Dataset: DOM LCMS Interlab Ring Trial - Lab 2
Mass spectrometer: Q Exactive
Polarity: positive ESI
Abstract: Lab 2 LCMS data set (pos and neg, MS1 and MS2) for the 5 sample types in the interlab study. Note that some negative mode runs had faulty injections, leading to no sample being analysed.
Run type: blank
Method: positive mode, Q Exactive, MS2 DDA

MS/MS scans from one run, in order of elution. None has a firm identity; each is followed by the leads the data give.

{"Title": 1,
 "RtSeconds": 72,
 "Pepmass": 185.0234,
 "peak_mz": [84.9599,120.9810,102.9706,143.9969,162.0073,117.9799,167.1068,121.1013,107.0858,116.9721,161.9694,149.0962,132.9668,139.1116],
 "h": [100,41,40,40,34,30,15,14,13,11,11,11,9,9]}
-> Probably not a sample metabolite as such: calcium adduct ion, CaC6H8N3Na+.

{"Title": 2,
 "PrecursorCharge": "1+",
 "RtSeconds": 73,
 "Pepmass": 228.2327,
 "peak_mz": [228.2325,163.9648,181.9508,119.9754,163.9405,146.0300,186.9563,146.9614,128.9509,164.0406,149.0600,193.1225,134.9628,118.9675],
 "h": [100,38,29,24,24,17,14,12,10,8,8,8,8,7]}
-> Ion formula probably C14H30NO+. This spectrum alone may not be enough to confirm it. Much of the strong signal is not assigned to this ion.

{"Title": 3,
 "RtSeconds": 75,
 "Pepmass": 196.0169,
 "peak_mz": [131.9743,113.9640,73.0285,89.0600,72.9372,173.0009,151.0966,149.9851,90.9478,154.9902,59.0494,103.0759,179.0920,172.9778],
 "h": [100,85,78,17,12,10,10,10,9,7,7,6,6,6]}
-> Probably not a sample metabolite as such: iron adduct ion, FeC6H10N3O+.

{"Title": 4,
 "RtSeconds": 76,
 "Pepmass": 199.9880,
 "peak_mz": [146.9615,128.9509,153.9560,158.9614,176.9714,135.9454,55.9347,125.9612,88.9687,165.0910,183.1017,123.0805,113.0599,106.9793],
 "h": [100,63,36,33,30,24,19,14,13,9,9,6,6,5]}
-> Reads as inorganic or metal-containing ion.

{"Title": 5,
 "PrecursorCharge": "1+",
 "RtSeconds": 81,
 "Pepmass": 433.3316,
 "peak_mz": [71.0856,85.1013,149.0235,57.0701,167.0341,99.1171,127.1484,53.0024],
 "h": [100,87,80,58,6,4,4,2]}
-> Likely formula C27H44O4 ([M+H]+, ion C27H45O4+).
Assigned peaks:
- 57.0701 = C4H9+
- 71.0856 = C5H11+
- 85.1013 = C6H13+
- 149.0235 = C8H5O3+
- 167.0341 = C8H7O4+
Candidates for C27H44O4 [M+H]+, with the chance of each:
- CC(C)CCCCCCCOC(=O)c1ccccc1C(=O)OCCCCCCC(C)C: 14%
- 2-O-decyl 1-O-nonyl benzene-1,2-dicarboxylate, CCCCCCCCCCOC(=O)c1ccccc1C(=O)OCCCCCCCCC: 9%
- something else: 77%

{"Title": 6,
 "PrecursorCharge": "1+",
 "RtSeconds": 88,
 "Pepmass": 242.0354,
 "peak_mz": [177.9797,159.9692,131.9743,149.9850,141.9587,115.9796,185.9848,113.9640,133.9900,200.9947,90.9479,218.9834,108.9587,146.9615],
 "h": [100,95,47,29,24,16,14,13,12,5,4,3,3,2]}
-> Reads as inorganic or metal-containing ion.

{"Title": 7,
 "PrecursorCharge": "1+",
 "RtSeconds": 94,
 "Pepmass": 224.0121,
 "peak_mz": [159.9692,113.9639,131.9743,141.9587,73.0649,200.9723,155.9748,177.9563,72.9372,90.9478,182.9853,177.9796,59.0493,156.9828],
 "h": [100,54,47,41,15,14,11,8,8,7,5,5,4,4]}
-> Reads as inorganic or metal-containing ion.

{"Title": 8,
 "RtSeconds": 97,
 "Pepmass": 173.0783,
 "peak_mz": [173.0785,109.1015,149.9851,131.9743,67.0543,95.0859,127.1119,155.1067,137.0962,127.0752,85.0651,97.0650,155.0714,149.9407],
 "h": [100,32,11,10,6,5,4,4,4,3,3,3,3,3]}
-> Ion formula probably C6H14NaO4+. This spectrum alone may not be enough to confirm it.

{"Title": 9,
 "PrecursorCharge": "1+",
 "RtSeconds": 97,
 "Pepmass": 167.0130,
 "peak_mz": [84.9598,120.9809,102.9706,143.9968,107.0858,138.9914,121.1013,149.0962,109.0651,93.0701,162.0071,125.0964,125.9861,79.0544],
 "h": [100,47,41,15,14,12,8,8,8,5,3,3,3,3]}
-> Reads as inorganic or metal-containing ion. This scan alone may not settle the call.

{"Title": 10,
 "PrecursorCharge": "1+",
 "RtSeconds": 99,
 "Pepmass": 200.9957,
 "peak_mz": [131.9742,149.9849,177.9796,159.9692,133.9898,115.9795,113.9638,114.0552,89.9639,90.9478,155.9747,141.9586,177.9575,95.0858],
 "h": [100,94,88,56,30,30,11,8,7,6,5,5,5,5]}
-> Reads as inorganic or metal-containing ion.

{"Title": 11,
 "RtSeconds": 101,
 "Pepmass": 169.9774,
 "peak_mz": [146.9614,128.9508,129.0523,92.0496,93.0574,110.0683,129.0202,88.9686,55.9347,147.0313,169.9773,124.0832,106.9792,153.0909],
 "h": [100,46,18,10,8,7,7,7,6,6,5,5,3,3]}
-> Reads as inorganic or metal-containing ion.

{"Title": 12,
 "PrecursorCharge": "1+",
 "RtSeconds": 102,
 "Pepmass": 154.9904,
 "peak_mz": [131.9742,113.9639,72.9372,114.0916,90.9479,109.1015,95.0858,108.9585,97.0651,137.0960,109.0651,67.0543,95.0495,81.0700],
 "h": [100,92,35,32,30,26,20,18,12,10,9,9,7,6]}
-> Probably not a sample metabolite as such: iron adduct ion, FeC4H7N2O+.

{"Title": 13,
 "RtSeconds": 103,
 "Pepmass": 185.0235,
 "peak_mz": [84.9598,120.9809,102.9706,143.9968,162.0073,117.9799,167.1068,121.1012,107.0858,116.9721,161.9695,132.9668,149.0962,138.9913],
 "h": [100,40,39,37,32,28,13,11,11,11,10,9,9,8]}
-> Reads as inorganic or metal-containing ion.

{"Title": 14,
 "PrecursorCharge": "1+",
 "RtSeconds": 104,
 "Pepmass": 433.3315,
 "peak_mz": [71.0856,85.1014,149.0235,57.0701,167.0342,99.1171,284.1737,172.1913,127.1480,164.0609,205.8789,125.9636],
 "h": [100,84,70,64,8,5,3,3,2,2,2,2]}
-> Likely formula C27H44O4 ([M+H]+, ion C27H45O4+).
Assigned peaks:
- 57.0701 = C4H9+
- 71.0856 = C5H11+
- 85.1014 = C6H13+
- 99.1171 = C7H15+
- 149.0235 = C8H5O3+
- 167.0342 = C8H7O4+
Candidates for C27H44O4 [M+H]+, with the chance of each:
- CC(C)CCCCCCCOC(=O)c1ccccc1C(=O)OCCCCCCC(C)C: 14%
- 2-O-decyl 1-O-nonyl benzene-1,2-dicarboxylate, CCCCCCCCCCOC(=O)c1ccccc1C(=O)OCCCCCCCCC: 9%
- something else: 77%

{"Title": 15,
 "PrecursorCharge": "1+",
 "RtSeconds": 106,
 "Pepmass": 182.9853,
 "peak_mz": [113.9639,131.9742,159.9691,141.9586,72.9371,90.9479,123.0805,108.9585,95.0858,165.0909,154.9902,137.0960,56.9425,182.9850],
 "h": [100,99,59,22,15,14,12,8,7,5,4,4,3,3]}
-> Reads as inorganic or metal-containing ion. This scan alone may not settle the call.
